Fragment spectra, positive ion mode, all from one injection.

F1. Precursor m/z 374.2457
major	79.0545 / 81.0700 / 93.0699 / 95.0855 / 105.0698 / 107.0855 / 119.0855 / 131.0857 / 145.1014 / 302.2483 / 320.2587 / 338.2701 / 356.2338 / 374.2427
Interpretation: By mass alone: 145.1014 C11H13+, 131.0857 C10H11+, 119.0855 C9H11+, 107.0855 C8H11+, 105.0698 C8H9+, 95.0855 C7H11+, 93.0699 C7H9+, 81.0700 C6H9+, 79.0545 C6H7+. Formula: undetermined. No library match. RT 422 s.

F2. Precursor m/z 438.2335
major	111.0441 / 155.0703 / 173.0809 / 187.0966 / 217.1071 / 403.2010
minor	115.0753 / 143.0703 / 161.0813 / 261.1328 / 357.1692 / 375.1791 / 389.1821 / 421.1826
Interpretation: By mass alone: 161.0813 C7H13O4+, 155.0703 C8H11O3+, 143.0703 C7H11O3+, 115.0753 C6H11O2+, 111.0441 C6H7O2+. Formula: undetermined. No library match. RT 426 s.

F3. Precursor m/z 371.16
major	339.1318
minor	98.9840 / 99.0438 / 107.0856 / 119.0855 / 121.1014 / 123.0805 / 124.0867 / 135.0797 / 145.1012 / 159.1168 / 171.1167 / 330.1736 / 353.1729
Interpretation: By mass alone: 171.1167 C13H15+, 159.1168 C12H15+, 145.1012 C11H13+, 124.0867 C6H10N3+, 123.0805 C8H11O+, 121.1014 C9H13+, 119.0855 C9H11+, 107.0856 C8H11+, 99.0438 C5H7O2+. Formula: undetermined. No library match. RT 427 s.

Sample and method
Source given for the study: environmental samples
Mass spectrometer: Q Exactive
Extract: PPL solid phase extraction
Setting: coral reef
Material: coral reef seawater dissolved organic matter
Project: Coral Reef DOM - HRAMP
